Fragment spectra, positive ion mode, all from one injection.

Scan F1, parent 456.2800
70.0655 78 C4H8N+
72.0811 19 C4H10N+
86.0966 33 C5H12N+
141.1023 8 C7H13N2O+
169.0973 9 C8H13N2O2+
169.1337 10 C9H17N2O+
173.0923 100 C7H13N2O3+
183.1494 8 C10H19N2O+
185.1650 30 C10H21N2O+
197.1287 11 C10H17N2O2+
213.1600 23 C11H21N2O2+
229.1552 7 C11H21N2O3+
244.1293 27 C10H18N3O4+
245.1130 25 C10H17N2O5+
What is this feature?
Best ion formula, uncertain: C21H38N5O6+. (p = 0.65). RT = 1.4 min

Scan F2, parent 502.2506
70.0655 100 C4H8N+
72.0811 17 C4H10N+
84.0446 13 C4H6NO+
86.0966 76 C5H12N+
101.0711 22 C4H9N2O+
127.0868 15 C6H11N2O+
155.0818 21 C7H11N2O2+
183.1494 26 C10H19N2O+
199.1807 21 C11H23N2O+
211.1443 12 C11H19N2O2+
256.1290 12 C11H18N3O4+
257.1246 10
258.1080 14 C10H16N3O5+
344.1826 13 C15H26N3O6+
Best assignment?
Best ion formula, uncertain: C21H36N5O9+. (p = 0.59). RT = 1.4 min

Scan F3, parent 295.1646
70.0655 15 C4H8N+
72.0812 16 C4H10N+
84.0446 19 C4H6NO+
84.0809 9 C5H10N+
86.0966 63 C5H12N+
120.0809 100 C8H10N+
129.1024 9 C6H13N2O+
130.0501 8 C5H8NO3+
136.0759 50 C8H10NO+
158.0603 14 C10H8NO+
166.0865 36 C9H12NO2+
186.0917 7 C12H12NO+
221.0746 8
295.1624 13 C15H23N2O4+ precursor
What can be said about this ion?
Likely H-Tyr-Leu-OH, CC(C)CC(NC(=O)C(N)Cc1ccc(O)cc1)C(=O)O or a close isomer (C15H22N2O4, [M+H]+). Class: Carboxylic acids and derivatives. (p = 0.75). RT = 1.4 min

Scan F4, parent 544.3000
70.0655 100 C4H8N+
72.0811 65 C4H10N+
86.0966 55 C5H12N+
116.0706 14 C5H10NO2+
169.1338 13 C9H17N2O+
171.1130 19 C8H15N2O2+
171.1493 11 C9H19N2O+
185.1649 17 C10H21N2O+
197.1286 12 C10H17N2O2+
199.1080 18 C9H15N2O3+
217.1184 22 C9H17N2O4+
245.1129 19 C10H17N2O5+
298.1756 14 C14H24N3O4+
332.1452 15 C13H22N3O7+
Annotation?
Ion C24H42N5O9+, likely [M+H]+ of C24H41N5O9; structure open. (p = 0.77). RT = 1.5 min

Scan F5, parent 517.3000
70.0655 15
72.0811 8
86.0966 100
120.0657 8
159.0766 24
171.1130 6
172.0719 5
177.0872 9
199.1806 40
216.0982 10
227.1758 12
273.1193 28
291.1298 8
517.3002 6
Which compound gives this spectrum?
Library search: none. Ranked ion formulas (unconfirmed): C27H41N4O6+ (score 0.09, explains 100%). Fragments with one fitting formula: 159.0766 C6H11N2O3+, 120.0657 C4H10NO3+, 86.0966 C5H12N+, 72.0811 C4H10N+, 70.0655 C4H8N+. Possible markers: 86.0966 (leucine or isoleucine immonium), 70.0655 (proline immonium). RT = 1.5 min

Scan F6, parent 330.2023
70.0654 100 C4H8N+
72.0811 8 C4H10N+
74.0603 17 C3H8NO+
84.0445 5 C4H6NO+
86.0965 26 C5H12N+
116.0707 29 C5H10NO2+
153.1024 6 C8H13N2O+
155.0816 5 C7H11N2O2+
171.1129 33 C8H15N2O2+
187.1442 23 C9H19N2O2+
199.1078 24 C9H15N2O3+
215.1392 5 C10H19N2O3+
229.1549 84 C11H21N2O3+
330.2022 25 C15H28N3O5+ precursor
What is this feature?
Ion C15H28N3O5+, likely [M+H]+ of C15H27N3O5; structure open. (p = 0.98). RT = 1.5 min.
Candidates for C15H27N3O5 [M+H]+, with the chance of each: Thr-Pro-Ile, CCC(C)C(NC(=O)C1CCCN1C(=O)C(N)C(C)O)C(=O)O (27%); Thr-Pro-Leu, CC(C)CC(NC(=O)C1CCCN1C(=O)C(N)C(C)O)C(=O)O (15%); other (58%)

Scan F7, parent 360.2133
70.0654 5 C4H8N+
72.0811 10 C4H10N+
86.0965 100 C5H12N+
87.0998 3
129.1023 5 C6H13N2O+
185.1650 3
199.1806 37 C11H23N2O+
200.1842 2
227.1756 13 C12H23N2O2+
247.1288 6 C10H19N2O5+
Annotation?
Ion C16H30N3O6+, likely [M+H]+ of C16H29N3O6; structure open. (p = 0.99). RT = 1.5 min.
Candidates for C16H29N3O6 [M+H]+, with the chance of each: Ile-Ile-Asp, CCC(C)C(N)C(=O)NC(C(=O)NC(CC(=O)O)C(=O)O)C(C)CC (11%); Ile-Leu-Asp, CCC(C)C(N)C(=O)NC(CC(C)C)C(=O)NC(CC(=O)O)C(=O)O (9%); Leu-Ile-Asp, CCC(C)C(NC(=O)C(N)CC(C)C)C(=O)NC(CC(=O)O)C(=O)O (8%); Leu-Leu-Asp, CC(C)CC(N)C(=O)NC(CC(C)C)C(=O)NC(CC(=O)O)C(=O)O (6%); other (66%)

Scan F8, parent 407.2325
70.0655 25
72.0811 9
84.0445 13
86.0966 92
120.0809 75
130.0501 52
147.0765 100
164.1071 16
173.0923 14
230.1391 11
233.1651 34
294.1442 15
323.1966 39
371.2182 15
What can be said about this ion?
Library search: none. No formula scored well. Fragments with one fitting formula: 147.0765 C5H11N2O3+, 130.0501 C5H8NO3+, 120.0809 C8H10N+, 86.0966 C5H12N+, 84.0445 C4H6NO+, 72.0811 C4H10N+, 70.0655 C4H8N+. Possible markers: 120.0809 (phenylalanine immonium), 86.0966 (leucine or isoleucine immonium), 70.0655 (proline immonium). RT = 1.5 min

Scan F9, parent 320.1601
70.0655 69 C4H8N+
72.0811 6 C4H10N+
86.0966 7 C5H12N+
116.0707 3
120.0809 33 C8H10N+
130.0652 5 C9H8N+
173.0923 100 C7H13N2O3+
174.0964 3
188.0708 13 C11H10NO2+
205.0975 3
217.1338 10 C13H17N2O+
221.0920 4
245.1286 7 C14H17N2O2+ (loss of C2H5NO2)
320.1610 11 C16H22N3O4+ precursor
Identity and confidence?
Tentatively Phe-Pro-Gly, NC(Cc1ccccc1)C(=O)N1CCCC1C(=O)NCC(=O)O or a related isomer (C16H21N3O4, [M+H]+). (p = 0.69). RT = 1.5 min.
Candidates for C16H21N3O4 [M+H]+, with the chance of each: Phe-Pro-Gly, NC(Cc1ccccc1)C(=O)N1CCCC1C(=O)NCC(=O)O (69%); other (31%)

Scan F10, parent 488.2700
70.0655 19 C4H8N+
72.0811 29 C4H10N+
86.0966 100 C5H12N+
129.0660 10 C5H9N2O2+
129.1024 13 C6H13N2O+
134.0449 8 C4H8NO4+
148.0606 9 C5H10NO4+
157.1338 9 C8H17N2O+
171.1129 8 C8H15N2O2+
185.1287 8 C9H17N2O2+
191.0665 7 C6H11N2O5+
199.1807 31 C11H23N2O+
227.1757 20 C12H23N2O2+
262.1033 11 C9H16N3O6+
Which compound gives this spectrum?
Ion C21H38N5O8+, likely [M+H]+ of C21H37N5O8; structure open. (p = 0.89). RT = 1.5 min

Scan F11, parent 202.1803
57.0704 15 C4H9+
62.0605 100 C2H8NO+
67.0546 4
70.0655 7 C4H8N+
72.0812 3
81.0701 9 C6H9+
85.0650 5 C5H9O+
86.0966 14 C5H12N+
102.0914 9 C5H12NO+
123.1169 23 C9H15+ (loss of C2H9NO2)
124.0758 9
146.1178 6 C7H16NO2+ (loss of C4H8)
156.1021 7
202.1803 35 C11H24NO2+ precursor
Best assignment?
Likely 4-Hydroxy-1-(2-hydroxyethyl)-2,2,6,6-tetramethylpiperidine, CC1(C)CC(O)CC(C)(C)N1CCO (C11H23NO2, [M+H]+). (p = 0.83). RT = 1.5 min.
Candidates for C11H23NO2 [M+H]+, with the chance of each: 4-Hydroxy-1-(2-hydroxyethyl)-2,2,6,6-tetramethylpiperidine, CC1(C)CC(O)CC(C)(C)N1CCO (83%); other (17%)

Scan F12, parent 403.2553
70.0655 12 C4H8N+
72.0811 76 C4H10N+
86.0966 100 C5H12N+
129.1024 9 C6H13N2O+
143.1180 7 C7H15N2O+
173.1287 9 C8H17N2O2+
185.1287 7 C9H17N2O2+
187.1443 39 C9H19N2O2+
189.1236 23 C8H17N2O3+
199.1807 15 C11H23N2O+
201.1235 13 C9H17N2O3+
202.1077 10 C9H16NO4+
215.1393 18 C10H19N2O3+
247.1290 8 C10H19N2O5+
Annotation?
Ion C18H35N4O6+, likely [M+H]+ of C18H34N4O6; structure open. (p = 0.89). RT = 1.5 min

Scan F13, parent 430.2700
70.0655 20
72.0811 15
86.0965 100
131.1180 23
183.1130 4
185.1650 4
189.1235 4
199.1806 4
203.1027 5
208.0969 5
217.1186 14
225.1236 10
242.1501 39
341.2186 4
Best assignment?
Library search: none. Ranked ion formulas (unconfirmed): C24H36N3O4+ (score 0.17, explains 94%). Fragments with one fitting formula: 86.0965 C5H12N+, 72.0811 C4H10N+, 70.0655 C4H8N+. Possible markers: 86.0965 (leucine or isoleucine immonium), 70.0655 (proline immonium). RT = 1.5 min

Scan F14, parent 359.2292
70.0655 23 C4H8N+
72.0811 71 C4H10N+
86.0966 100 C5H12N+
116.0707 22 C5H10NO2+
129.1023 9 C6H13N2O+
132.1020 19 C6H14NO2+
143.1180 15 C7H15N2O+
158.1177 14 C8H16NO2+
171.1129 12 C8H15N2O2+
182.1290 18 C9H16N3O+
183.1131 16 C9H15N2O2+
185.1650 9 C10H21N2O+
189.1235 13 C8H17N2O3+
199.1806 15 C11H23N2O+
Annotation?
Tentatively Gln-Val-Leu, CC(C)CC(NC(=O)C(NC(=O)C(N)CCC(N)=O)C(C)C)C(=O)O or a related isomer (C16H30N4O5, [M+H]+). (p = 0.51). RT = 1.5 min.
Candidates for C16H30N4O5 [M+H]+, with the chance of each: Gln-Val-Leu, CC(C)CC(NC(=O)C(NC(=O)C(N)CCC(N)=O)C(C)C)C(=O)O (33%); Gln-Val-Ile, CCC(C)C(NC(=O)C(NC(=O)C(N)CCC(N)=O)C(C)C)C(=O)O (12%); other (55%)

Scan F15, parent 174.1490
69.0703 13 C5H9+
70.0655 9 C4H8N+
81.0701 4 C6H9+ (loss of C3H11NO2)
86.0966 7 C5H12N+ (loss of C4H8O2)
93.0700 6 C7H9+ (loss of C2H11NO2)
95.0856 4
97.1013 7 C7H13+ (loss of C2H7NO2)
114.0551 13
121.1013 6 C9H13+ (loss of 2 H2O + NH3)
139.1119 5 C9H15O+ (loss of H2O + NH3)
151.9377 4
156.1386 100 C9H18NO+ (loss of H2O)
157.1421 5
174.1491 43 C9H20NO2+ precursor
Which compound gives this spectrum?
Tentatively 9-aminononanoic acid, NCCCCCCCCC(=O)O (C9H19NO2, [M+H]+). (p = 0.65). RT = 1.5 min.
Candidates for C9H19NO2 [M+H]+, with the chance of each: 9-aminononanoic acid, NCCCCCCCCC(=O)O (65%); other (35%)

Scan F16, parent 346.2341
70.0655 5 C4H8N+
72.0811 9 C4H10N+
86.0966 100 C5H12N+
87.0997 3
116.0707 3
120.0656 3
132.1021 2
187.0866 2
199.1806 36 C11H23N2O+
200.1407 2
215.1393 7 C10H19N2O3+
227.1757 12 C12H23N2O2+
233.1496 4
328.2232 4 C16H30N3O4+ (loss of H2O)
What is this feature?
Tentatively Leu-Leu-Thr, CC(C)CC(N)C(=O)NC(CC(C)C)C(=O)NC(C(=O)O)C(C)O or a related isomer (C16H31N3O5, [M+H]+). Class: Polypeptides. (p = 0.51). RT = 1.6 min

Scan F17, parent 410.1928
69.0702 5 C5H9+
70.0655 4
86.0966 100 C5H12N+
87.0998 3
136.0758 14 C8H10NO+
165.0548 10 C9H9O3+
182.0814 21 C9H12NO3+
183.1130 11 C9H15N2O2+
201.1236 18 C9H17N2O3+
229.1185 22 C10H17N2O4+
251.1027 5 C12H15N2O4+
262.0707 3
279.0973 3
297.1076 13 C13H17N2O6+
What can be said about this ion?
Tentatively Ile-Asp-Tyr, CCC(C)C(N)C(=O)NC(CC(=O)O)C(=O)NC(Cc1ccc(O)cc1)C(=O)O or a related isomer (C19H27N3O7, [M+H]+). (p = 0.52). RT = 1.6 min.
Candidates for C19H27N3O7 [M+H]+, with the chance of each: Ile-Asp-Tyr, CCC(C)C(N)C(=O)NC(CC(=O)O)C(=O)NC(Cc1ccc(O)cc1)C(=O)O (37%); Leu-Asp-Tyr, CC(C)CC(N)C(=O)NC(CC(=O)O)C(=O)NC(Cc1ccc(O)cc1)C(=O)O (8%); other (55%)

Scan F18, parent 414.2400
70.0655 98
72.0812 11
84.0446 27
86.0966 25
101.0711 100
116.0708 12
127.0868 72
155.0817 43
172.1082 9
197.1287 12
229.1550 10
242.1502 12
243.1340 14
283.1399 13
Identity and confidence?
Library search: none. Ranked ion formulas (unconfirmed): C23H32N3O4+ (score 0.34, explains 96%); C20H36N3O4S+ (score 0.12, explains 100%). Fragments with one fitting formula: 116.0708 C5H10NO2+, 101.0711 C4H9N2O+, 86.0966 C5H12N+, 84.0446 C4H6NO+, 72.0812 C4H10N+, 70.0655 C4H8N+. Possible markers: 86.0966 (leucine or isoleucine immonium), 84.0446 (glutamate or glutamine fragment), 70.0655 (proline immonium). RT = 1.6 min

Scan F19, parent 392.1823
70.0655 100 C4H8N+
72.0812 7 C4H10N+
84.0810 16 C5H10N+
86.0966 26 C5H12N+
116.0708 35 C5H10NO2+
120.0810 57 C8H10N+
129.1024 53 C6H13N2O+
136.0759 16 C8H10NO+
149.0236 7 C8H5O3+
217.1342 12 C13H17N2O+
245.1124 57 C10H17N2O5+
249.1596 8 C14H21N2O2+
263.1390 6 C14H19N2O3+
392.1827 10 C19H26N3O6+ precursor
What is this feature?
Ion C19H26N3O6+, likely [M+H]+ of C19H25N3O6; structure open. (p = 0.75). RT = 1.6 min.
Candidates for C19H25N3O6 [M+H]+, with the chance of each: Pro-Phe-Glu, O=C(O)CCC(NC(=O)C(Cc1ccccc1)NC(=O)C1CCCN1)C(=O)O (9%); Pro-Glu-Phe, O=C(O)CCC(NC(=O)C1CCCN1)C(=O)NC(Cc1ccccc1)C(=O)O (9%); COC(=O)C(CC(=O)O)NC(=O)C1CCCN1C(=O)C(N)Cc1ccccc1 (in silico) (3%); other (79%)

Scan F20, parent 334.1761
70.0655 99 C4H8N+
86.0966 16 C5H12N+
116.0708 39 C5H10NO2+
120.0810 51 C8H10N+
130.0653 19 C9H8N+
187.1080 100 C8H15N2O3+
188.0710 22 C11H10NO2+
191.1183 8 C11H15N2O+
205.0975 9 C11H13N2O2+
217.1339 15 C13H17N2O+
245.1290 12 C14H17N2O2+ (loss of C3H7NO2)
270.1236 9 C15H16N3O2+ (loss of C2H8O2)
316.1292 7
334.1768 11 C17H24N3O4+ precursor
Best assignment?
Best ion formula, uncertain: C17H24N3O4+. (p = 0.66). RT = 1.6 min

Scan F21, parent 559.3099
70.0655 63 C4H8N+
72.0811 19 C4H10N+
84.0446 14 C4H6NO+
86.0966 100 C5H12N+
101.0711 29 C4H9N2O+
133.0610 24 C4H9N2O3+
157.1338 29 C8H17N2O+
183.1495 41 C10H19N2O+
185.1288 50 C9H17N2O2+
197.1287 21 C10H17N2O2+
211.1445 20 C11H19N2O2+
215.1394 22 C10H19N2O3+
314.1707 34 C14H24N3O5+
358.1981 24 C16H28N3O6+
Which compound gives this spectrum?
Best ion formula, uncertain: C24H43N6O9+. This scan alone may not settle the call. (p = 0.71). RT = 1.6 min

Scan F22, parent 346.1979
70.0655 7 C4H8N+
72.0812 27 C4H10N+
86.0966 100 C5H12N+
89.0599 5 C4H9O2+
118.0864 7 C5H12NO2+
141.1025 8 C7H13N2O+
156.1022 5 C8H14NO2+
169.0975 5 C8H13N2O2+
183.1132 9 C9H15N2O2+
186.1241 16 C8H16N3O2+
187.1079 14 C8H15N2O3+
201.1237 50 C9H17N2O3+
229.1187 20 C10H17N2O4+
233.1135 10 C9H17N2O5+
What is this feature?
Tentatively Asp-Leu-Val, CC(C)CC(NC(=O)C(N)CC(=O)O)C(=O)NC(C(=O)O)C(C)C or a related isomer (C15H27N3O6, [M+H]+). (p = 0.52). RT = 1.6 min.
Candidates for C15H27N3O6 [M+H]+, with the chance of each: Asp-Leu-Val, CC(C)CC(NC(=O)C(N)CC(=O)O)C(=O)NC(C(=O)O)C(C)C (8%); Asp-Ile-Val, CCC(C)C(NC(=O)C(N)CC(=O)O)C(=O)NC(C(=O)O)C(C)C (7%); other (85%)

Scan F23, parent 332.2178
70.0656 7 C4H8N+
72.0812 19 C4H10N+
74.0604 9 C3H8NO+
84.0446 4
86.0967 16 C5H12N+
101.0711 14 C4H9N2O+
120.0810 5 C8H10N+
128.1072 7 C7H14NO+
129.1024 7 C6H13N2O+
157.0765 4
173.1289 100 C8H17N2O2+
174.1326 4
187.1445 9 C9H19N2O2+
201.1238 24 C9H17N2O3+
What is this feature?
Ion C15H30N3O5+, likely [M+H]+ of C15H29N3O5; structure open. (p = 0.97). RT = 1.6 min.
Candidates for C15H29N3O5 [M+H]+, with the chance of each: Thr-Val-Leu, CC(C)CC(NC(=O)C(NC(=O)C(N)C(C)O)C(C)C)C(=O)O (20%); Thr-Val-Ile, CCC(C)C(NC(=O)C(NC(=O)C(N)C(C)O)C(C)C)C(=O)O (14%); other (66%)

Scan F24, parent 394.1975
69.0703 3
70.0655 9 C4H8N+
72.0812 5 C4H10N+
86.0966 99 C5H12N+
87.0999 4
116.0707 5 C5H10NO2+
120.0810 100 C8H10N+
121.0844 5
129.1025 2
136.0758 4
233.1652 52 C14H21N2O+
234.1686 4
261.1599 13 C15H21N2O2+
281.1131 11 C13H17N2O5+
Identity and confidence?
Tentatively Ile-Phe-Asp, CCC(C)C(N)C(=O)NC(Cc1ccccc1)C(=O)NC(CC(=O)O)C(=O)O or a related isomer (C19H27N3O6, [M+H]+). Class: Carboxylic acids and derivatives. (p = 0.52). RT = 1.7 min.
Candidates for C19H27N3O6 [M+H]+, with the chance of each: Ile-Phe-Asp, CCC(C)C(N)C(=O)NC(Cc1ccccc1)C(=O)NC(CC(=O)O)C(=O)O (52%); Leu-Phe-Asp, CC(C)CC(N)C(=O)NC(Cc1ccccc1)C(=O)NC(CC(=O)O)C(=O)O (9%); other (39%)

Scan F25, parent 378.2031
70.0655 100 C4H8N+
72.0812 6 C4H10N+
74.0604 6 C3H8NO+
86.0966 10 C5H12N+
116.0708 6 C5H10NO2+
120.0809 15 C8H10N+
136.0759 18 C8H10NO+
215.1395 54 C10H19N2O3+
217.1340 6 C13H17N2O+
219.1166 7 C17H15+
231.0979 31 C9H15N2O5+
233.1293 10 C13H17N2O2+
261.1237 7 C14H17N2O3+
378.2042 7 C19H28N3O5+ precursor
Annotation?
Tentatively Tyr-Pro-Val, CC(C)C(NC(=O)C1CCCN1C(=O)C(N)Cc1ccc(O)cc1)C(=O)O or a related isomer (C19H27N3O5, [M+H]+). (p = 0.61). RT = 1.7 min.
Candidates for C19H27N3O5 [M+H]+, with the chance of each: Tyr-Pro-Val, CC(C)C(NC(=O)C1CCCN1C(=O)C(N)Cc1ccc(O)cc1)C(=O)O (61%); Pro-Tyr-Val, CC(C)C(NC(=O)C(Cc1ccc(O)cc1)NC(=O)C1CCCN1)C(=O)O (3%); other (36%)

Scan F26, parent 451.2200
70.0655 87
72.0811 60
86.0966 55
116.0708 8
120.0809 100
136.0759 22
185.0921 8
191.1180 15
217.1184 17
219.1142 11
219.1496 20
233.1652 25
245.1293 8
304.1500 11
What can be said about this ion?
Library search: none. No formula scored well. Fragments with one fitting formula: 120.0809 C8H10N+, 116.0708 C5H10NO2+, 86.0966 C5H12N+, 72.0811 C4H10N+, 70.0655 C4H8N+. Possible markers: 120.0809 (phenylalanine immonium), 86.0966 (leucine or isoleucine immonium), 70.0655 (proline immonium). RT = 1.7 min

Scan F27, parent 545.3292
70.0655 25 C4H8N+
72.0812 99 C4H10N+
86.0966 100 C5H12N+
136.0759 30 C8H10NO+
157.0975 20 C7H13N2O2+
159.0768 41 C6H11N2O3+
177.0873 23 C6H13N2O4+
185.1651 87 C10H21N2O+
213.1601 90 C11H21N2O2+
214.1190 16 C9H16N3O3+
216.0983 52 C8H14N3O4+
235.1444 15 C13H19N2O2+
315.1661 24 C13H23N4O5+
333.1770 31 C13H25N4O6+
Identity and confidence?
Ion C24H45N6O8+, likely [M+H]+ of C24H44N6O8; structure open. (p = 0.82). RT = 1.7 min.
Candidates for C24H44N6O8 [M+H]+, with the chance of each: CC(C)CC(N)C(=O)NC(C(=O)NC(C(=O)NC(C(=O)NC(CC(N)=O)C(=O)O)C(C)O)C(C)C)C(C)C (21%); CC(C)CC(NC(=O)C(N)C(C)O)C(=O)NC(C(=O)NC(C(=O)NC(CC(N)=O)C(=O)O)C(C)C)C(C)C (5%); CC(C)CC(NC(=O)C(NC(=O)C(N)C(C)C)C(C)C)C(=O)NC(CCC(N)=O)C(=O)NC(CO)C(=O)O (3%); other (71%)

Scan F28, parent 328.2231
70.0655 100 C4H8N+
72.0811 14 C4H10N+
86.0966 35 C5H12N+
116.0708 13 C5H10NO2+
147.0766 4
169.1338 9 C9H17N2O+
183.1495 9 C10H19N2O+
185.1651 6 C10H21N2O+
197.1287 7 C10H17N2O2+
211.1445 8 C11H19N2O2+
215.1395 78 C10H19N2O3+
216.1428 4
229.1551 47 C11H21N2O3+ (loss of C5H9NO)
328.2233 15 C16H30N3O4+ precursor
What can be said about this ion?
Tentatively CCC(C)C(NC(=O)C1CCCN1C(=O)C(N)C(C)C)C(=O)O or a related isomer (C16H29N3O4, [M+H]+). (p = 0.52). RT = 1.7 min.
Candidates for C16H29N3O4 [M+H]+, with the chance of each: Ile-Pro-Val, CCC(C)C(N)C(=O)N1CCCC1C(=O)NC(C(=O)O)C(C)C (28%); Leu-Pro-Val, CC(C)CC(N)C(=O)N1CCCC1C(=O)NC(C(=O)O)C(C)C (10%); CCC(C)C(NC(=O)C1CCCN1C(=O)C(N)C(C)C)C(=O)O (3%); other (59%)

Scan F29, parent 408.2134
70.0656 14 C4H8N+
72.0812 8 C4H10N+
86.0966 100 C5H12N+
120.0810 87 C8H10N+
130.0501 8 C5H8NO3+
130.0866 8 C6H12NO2+
147.0766 13 C5H11N2O3+
148.0608 8 C5H10NO4+
164.1073 10 C10H14NO+
188.0710 12 C11H10NO2+
233.1653 61 C14H21N2O+
261.1616 17 C15H21N2O2+
323.1967 22 C17H27N2O4+ (loss of C3H3NO2)
324.2002 10
Annotation?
Tentatively Leu-Phe-Glu, CC(C)CC(N)C(=O)NC(Cc1ccccc1)C(=O)NC(CCC(=O)O)C(=O)O or a related isomer (C20H29N3O6, [M+H]+). Class: Polypeptides. (p = 0.51). RT = 1.7 min

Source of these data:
Source given for the study: environmental samples
Acquired on: Q Exactive
Preparation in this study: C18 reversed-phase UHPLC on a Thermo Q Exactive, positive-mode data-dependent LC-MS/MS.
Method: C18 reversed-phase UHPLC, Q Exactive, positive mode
Project: EMP 500 Metabolomics
Tags: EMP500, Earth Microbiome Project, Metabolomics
